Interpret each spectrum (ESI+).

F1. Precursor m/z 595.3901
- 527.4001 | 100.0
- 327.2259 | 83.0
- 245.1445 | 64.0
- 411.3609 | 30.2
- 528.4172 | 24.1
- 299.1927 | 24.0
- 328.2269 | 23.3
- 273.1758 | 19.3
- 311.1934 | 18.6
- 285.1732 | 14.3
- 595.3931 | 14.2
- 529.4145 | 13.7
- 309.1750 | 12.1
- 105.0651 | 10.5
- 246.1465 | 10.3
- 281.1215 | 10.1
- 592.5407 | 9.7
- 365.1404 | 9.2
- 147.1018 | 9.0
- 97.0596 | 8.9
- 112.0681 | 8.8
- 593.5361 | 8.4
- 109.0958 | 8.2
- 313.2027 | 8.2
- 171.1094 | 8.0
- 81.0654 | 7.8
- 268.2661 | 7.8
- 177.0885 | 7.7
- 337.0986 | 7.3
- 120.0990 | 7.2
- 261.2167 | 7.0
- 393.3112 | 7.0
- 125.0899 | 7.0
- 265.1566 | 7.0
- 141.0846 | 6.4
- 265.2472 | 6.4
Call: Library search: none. No formula scored well. By mass alone: 147.1018 C7H15O3+, 105.0651 C3H9N2O2+. tR 11.7 min.

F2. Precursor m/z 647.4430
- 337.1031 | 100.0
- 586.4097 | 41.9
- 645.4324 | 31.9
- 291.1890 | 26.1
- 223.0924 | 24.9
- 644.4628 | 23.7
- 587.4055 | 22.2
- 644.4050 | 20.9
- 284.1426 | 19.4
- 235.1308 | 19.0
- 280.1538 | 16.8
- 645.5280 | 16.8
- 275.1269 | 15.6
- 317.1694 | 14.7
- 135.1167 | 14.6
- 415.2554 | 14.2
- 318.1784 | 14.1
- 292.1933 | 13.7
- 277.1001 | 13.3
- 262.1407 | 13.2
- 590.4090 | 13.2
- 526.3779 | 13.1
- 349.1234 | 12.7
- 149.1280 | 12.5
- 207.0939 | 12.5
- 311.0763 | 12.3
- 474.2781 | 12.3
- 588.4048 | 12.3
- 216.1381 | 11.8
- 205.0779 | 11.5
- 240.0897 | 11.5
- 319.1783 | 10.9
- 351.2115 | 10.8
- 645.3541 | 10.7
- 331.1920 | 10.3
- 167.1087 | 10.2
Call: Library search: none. No formula scored well. By mass alone: 149.1280 C6H17N2O2+, 135.1167 C10H15+. tR 9.5 min.

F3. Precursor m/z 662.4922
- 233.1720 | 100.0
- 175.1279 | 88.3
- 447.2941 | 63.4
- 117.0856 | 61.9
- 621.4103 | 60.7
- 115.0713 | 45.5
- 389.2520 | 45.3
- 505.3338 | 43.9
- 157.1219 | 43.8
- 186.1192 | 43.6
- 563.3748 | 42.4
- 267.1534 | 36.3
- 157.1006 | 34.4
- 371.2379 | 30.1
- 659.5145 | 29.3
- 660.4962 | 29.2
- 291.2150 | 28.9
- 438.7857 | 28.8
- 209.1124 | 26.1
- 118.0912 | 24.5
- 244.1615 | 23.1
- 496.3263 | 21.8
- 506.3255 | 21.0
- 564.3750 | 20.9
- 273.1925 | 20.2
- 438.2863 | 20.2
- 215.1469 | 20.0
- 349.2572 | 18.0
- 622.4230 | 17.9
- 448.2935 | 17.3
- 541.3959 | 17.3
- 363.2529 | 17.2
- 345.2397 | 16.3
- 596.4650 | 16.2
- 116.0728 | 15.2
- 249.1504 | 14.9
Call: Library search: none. No formula scored well. By mass alone: 157.1219 C9H17O2+, 157.1006 C12H13+. tR 11.9 min.

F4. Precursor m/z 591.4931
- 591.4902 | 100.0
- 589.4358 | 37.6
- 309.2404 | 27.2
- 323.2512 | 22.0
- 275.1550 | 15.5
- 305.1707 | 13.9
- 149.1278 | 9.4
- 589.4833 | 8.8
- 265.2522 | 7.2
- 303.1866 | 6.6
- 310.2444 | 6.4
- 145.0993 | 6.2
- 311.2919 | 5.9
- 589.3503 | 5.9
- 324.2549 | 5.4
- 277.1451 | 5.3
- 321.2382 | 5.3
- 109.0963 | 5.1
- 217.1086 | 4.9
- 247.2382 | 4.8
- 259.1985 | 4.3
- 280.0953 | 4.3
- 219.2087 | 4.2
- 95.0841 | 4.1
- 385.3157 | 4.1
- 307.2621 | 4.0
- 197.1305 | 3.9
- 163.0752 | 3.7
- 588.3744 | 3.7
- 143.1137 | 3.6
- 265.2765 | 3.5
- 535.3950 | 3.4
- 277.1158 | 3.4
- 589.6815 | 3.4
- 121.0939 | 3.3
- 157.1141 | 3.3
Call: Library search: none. No formula scored well. By mass alone: 149.1278 C6H17N2O2+. tR 11.2 min.

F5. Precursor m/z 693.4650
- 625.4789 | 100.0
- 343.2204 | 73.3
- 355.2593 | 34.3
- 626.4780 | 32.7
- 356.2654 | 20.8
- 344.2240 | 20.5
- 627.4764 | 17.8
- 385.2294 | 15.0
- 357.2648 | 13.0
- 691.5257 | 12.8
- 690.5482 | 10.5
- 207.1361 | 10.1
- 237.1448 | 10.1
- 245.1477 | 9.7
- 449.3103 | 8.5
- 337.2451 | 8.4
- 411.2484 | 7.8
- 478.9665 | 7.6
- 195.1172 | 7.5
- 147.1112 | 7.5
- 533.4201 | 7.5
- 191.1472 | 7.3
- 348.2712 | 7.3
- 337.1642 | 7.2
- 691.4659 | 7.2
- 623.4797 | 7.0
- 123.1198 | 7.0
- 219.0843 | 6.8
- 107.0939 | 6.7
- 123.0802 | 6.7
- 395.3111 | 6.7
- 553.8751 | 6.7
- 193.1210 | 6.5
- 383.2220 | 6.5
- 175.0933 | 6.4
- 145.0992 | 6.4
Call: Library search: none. No formula scored well. By mass alone: 123.0802 C8H11O+. tR 11.5 min.

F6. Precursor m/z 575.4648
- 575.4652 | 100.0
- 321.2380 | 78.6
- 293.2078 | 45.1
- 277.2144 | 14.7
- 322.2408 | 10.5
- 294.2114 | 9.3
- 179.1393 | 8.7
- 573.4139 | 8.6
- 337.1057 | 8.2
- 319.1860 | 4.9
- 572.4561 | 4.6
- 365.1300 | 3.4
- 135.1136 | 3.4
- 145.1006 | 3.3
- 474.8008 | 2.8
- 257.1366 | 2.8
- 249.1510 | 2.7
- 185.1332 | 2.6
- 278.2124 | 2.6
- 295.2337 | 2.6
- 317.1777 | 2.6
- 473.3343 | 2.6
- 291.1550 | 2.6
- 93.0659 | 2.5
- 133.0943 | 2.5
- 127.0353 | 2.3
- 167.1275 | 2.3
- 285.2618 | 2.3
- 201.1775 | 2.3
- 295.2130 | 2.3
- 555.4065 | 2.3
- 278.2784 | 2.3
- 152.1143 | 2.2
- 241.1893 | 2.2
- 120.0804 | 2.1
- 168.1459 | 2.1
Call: Best ion formula, uncertain: C34H64NaO5+. tR 10.7 min.
Peak formulas, by exact mass: 575.4652 precursor | 321.2380 C18H34NaO3+ | 319.1860 C17H28NaO4+ | 293.2078 C16H30NaO3+ | 179.1393 C10H20NaO+ | 145.1006 C11H13+

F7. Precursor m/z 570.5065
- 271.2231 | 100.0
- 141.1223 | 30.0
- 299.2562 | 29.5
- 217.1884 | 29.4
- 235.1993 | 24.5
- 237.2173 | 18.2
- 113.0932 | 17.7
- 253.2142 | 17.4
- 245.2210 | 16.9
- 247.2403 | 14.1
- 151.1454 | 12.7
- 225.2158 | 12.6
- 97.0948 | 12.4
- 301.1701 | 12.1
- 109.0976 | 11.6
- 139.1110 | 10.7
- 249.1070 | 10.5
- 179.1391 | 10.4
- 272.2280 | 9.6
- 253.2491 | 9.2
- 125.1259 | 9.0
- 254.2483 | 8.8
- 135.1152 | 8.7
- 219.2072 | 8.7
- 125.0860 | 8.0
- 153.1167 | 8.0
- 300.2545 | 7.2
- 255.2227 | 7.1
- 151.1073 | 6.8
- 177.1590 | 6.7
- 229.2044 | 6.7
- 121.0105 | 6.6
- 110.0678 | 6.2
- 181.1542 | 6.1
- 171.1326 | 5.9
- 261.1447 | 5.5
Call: Best ion formula, uncertain: C34H68NO5+. Much of the strong signal is not assigned to this ion. tR 10.8 min.

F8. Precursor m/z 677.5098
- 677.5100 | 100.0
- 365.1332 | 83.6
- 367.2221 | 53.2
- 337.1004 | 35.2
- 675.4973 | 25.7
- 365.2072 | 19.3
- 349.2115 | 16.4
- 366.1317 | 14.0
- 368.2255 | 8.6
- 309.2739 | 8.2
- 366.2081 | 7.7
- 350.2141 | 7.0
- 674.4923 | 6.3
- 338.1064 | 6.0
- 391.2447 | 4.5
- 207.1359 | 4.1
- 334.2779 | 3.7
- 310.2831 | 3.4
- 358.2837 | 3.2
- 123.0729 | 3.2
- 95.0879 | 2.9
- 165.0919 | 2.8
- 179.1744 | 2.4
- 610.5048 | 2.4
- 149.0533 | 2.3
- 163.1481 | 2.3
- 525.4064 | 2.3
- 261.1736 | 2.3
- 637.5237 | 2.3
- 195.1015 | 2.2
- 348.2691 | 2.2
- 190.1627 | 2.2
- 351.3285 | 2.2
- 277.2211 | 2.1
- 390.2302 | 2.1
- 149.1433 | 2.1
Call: Best ion formula, uncertain: C37H74O8P+. tR 11.6 min.

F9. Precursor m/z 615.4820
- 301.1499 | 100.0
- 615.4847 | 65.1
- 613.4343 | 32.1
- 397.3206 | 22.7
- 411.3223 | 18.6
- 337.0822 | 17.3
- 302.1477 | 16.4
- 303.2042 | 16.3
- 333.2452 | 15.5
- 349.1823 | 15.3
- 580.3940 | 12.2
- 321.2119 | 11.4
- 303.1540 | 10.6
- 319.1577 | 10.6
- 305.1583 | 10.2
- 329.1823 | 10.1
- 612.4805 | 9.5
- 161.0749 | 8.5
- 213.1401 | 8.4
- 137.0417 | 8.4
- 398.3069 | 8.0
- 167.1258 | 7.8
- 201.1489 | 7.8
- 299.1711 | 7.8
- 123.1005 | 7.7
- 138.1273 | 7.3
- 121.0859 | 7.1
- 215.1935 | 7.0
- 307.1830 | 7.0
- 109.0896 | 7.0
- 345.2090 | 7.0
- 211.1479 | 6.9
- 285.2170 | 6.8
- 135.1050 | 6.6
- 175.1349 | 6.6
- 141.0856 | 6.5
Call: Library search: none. No formula scored well. By mass alone: 138.1273 C9H16N+, 121.0859 C5H13O3+. tR 11.9 min.

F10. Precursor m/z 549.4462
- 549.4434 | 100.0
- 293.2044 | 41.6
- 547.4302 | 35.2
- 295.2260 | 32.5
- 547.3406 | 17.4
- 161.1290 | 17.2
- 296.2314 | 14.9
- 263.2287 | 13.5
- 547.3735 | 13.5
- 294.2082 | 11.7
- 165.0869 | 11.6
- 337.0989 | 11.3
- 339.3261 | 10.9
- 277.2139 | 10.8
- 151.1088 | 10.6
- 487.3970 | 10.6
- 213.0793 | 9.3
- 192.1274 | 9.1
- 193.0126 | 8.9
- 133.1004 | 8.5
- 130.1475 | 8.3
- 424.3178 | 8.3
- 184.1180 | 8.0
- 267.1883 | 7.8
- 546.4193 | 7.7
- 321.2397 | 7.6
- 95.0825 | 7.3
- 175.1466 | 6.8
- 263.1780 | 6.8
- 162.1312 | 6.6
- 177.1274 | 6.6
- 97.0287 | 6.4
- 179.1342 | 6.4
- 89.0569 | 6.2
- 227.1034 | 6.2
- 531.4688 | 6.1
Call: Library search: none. No formula scored well. By mass alone: 133.1004 C10H13+, 97.0287 C5H5O2+. tR 10.1 min.

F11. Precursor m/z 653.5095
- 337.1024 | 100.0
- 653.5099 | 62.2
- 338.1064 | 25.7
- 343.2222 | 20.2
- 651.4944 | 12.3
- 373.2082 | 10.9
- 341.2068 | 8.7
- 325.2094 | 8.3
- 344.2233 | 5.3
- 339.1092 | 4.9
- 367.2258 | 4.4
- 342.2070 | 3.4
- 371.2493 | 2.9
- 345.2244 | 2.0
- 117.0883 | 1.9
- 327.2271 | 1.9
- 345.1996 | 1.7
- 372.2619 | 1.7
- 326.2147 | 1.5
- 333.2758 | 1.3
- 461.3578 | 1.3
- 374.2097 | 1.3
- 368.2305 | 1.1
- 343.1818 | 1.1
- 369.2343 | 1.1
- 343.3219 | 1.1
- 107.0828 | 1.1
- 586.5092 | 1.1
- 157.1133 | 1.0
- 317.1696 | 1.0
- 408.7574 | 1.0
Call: Best ion formula, uncertain: C37H74KO6+. Another ion of the same compound would help confirm this. tR 11.9 min.

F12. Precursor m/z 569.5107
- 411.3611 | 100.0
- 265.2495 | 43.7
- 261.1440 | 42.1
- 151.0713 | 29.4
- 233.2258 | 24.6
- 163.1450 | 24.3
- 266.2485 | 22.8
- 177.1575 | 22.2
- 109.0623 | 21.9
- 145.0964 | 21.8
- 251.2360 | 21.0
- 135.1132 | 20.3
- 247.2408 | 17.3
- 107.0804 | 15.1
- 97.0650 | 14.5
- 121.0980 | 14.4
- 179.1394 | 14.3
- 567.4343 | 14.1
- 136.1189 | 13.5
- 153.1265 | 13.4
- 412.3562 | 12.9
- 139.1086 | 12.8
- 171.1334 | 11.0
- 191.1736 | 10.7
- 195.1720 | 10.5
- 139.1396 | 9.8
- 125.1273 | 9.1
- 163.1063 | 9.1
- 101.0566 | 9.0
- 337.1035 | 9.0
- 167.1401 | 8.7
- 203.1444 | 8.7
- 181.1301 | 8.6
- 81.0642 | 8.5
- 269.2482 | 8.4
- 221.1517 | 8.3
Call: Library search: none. No formula scored well. By mass alone: 145.0964 C6H13N2O2+, 107.0804 C3H11N2O2+, 97.0650 C6H9O+. tR 11.1 min.

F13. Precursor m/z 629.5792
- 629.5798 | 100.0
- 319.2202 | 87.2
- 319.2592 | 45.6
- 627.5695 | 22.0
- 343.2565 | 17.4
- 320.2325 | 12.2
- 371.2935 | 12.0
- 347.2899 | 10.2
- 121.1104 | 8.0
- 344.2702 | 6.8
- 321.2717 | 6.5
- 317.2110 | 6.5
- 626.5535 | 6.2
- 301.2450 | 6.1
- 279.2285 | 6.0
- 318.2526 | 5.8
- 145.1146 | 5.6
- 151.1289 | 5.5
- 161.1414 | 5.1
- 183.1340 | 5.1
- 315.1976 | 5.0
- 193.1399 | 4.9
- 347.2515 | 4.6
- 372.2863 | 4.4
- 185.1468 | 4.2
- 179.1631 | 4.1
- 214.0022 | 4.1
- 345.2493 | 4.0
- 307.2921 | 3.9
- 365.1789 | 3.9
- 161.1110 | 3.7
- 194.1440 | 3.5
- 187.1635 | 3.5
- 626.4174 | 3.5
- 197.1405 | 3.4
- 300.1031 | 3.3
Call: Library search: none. Candidate ion formulas, none certain: C37H77N2O5+ (55% of fragment height). tR 11.9 min.

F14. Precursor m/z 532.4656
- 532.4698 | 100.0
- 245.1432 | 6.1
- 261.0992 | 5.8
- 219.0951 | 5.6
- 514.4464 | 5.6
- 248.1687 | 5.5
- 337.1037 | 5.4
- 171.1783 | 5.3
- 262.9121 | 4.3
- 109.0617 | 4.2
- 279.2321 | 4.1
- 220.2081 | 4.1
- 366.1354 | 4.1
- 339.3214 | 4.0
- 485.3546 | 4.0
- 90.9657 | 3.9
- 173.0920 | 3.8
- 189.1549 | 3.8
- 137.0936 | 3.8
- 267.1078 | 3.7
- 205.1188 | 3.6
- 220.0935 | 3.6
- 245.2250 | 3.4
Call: Best ion formula, uncertain: C32H63NNaO3+. Another ion of the same compound would help confirm this. tR 11.2 min.

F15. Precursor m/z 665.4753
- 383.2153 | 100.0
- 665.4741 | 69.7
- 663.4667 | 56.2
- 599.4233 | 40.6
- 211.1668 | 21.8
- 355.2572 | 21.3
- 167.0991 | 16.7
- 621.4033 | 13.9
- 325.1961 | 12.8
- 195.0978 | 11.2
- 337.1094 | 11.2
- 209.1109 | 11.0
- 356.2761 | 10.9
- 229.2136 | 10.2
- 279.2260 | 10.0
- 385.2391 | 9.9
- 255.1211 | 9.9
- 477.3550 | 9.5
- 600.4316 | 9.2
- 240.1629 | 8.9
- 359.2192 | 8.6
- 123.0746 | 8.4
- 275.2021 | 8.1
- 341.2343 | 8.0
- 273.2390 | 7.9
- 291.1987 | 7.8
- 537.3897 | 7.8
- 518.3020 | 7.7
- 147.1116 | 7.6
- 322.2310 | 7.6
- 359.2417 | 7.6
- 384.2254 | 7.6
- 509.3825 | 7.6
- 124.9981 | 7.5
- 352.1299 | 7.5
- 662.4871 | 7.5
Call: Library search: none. No formula scored well. By mass alone: 147.1116 C6H15N2O2+. tR 9.9 min.

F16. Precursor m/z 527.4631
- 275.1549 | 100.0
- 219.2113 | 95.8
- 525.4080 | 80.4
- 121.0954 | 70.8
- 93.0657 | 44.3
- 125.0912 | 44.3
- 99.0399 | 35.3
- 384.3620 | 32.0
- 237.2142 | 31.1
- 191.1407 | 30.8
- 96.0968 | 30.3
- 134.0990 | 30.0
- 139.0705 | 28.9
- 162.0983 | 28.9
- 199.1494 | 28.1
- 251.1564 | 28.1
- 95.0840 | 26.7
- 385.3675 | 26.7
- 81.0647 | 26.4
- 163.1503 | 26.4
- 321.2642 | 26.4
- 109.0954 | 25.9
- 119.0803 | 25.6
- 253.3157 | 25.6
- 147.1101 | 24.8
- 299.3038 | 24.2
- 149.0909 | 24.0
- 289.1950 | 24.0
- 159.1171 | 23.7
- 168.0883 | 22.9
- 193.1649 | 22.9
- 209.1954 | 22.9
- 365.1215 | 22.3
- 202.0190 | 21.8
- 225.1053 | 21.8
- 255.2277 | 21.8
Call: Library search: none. No formula scored well. By mass alone: 159.1171 C12H15+, 149.0909 C5H13N2O3+. tR 10.2 min.

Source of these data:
Species: Homo sapiens
Instrument: maXis
Study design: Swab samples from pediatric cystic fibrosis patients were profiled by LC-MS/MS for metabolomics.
Clinical group: pediatric cystic fibrosis
Method: maXis LC-MS/MS
Study: Pediatric CF samples
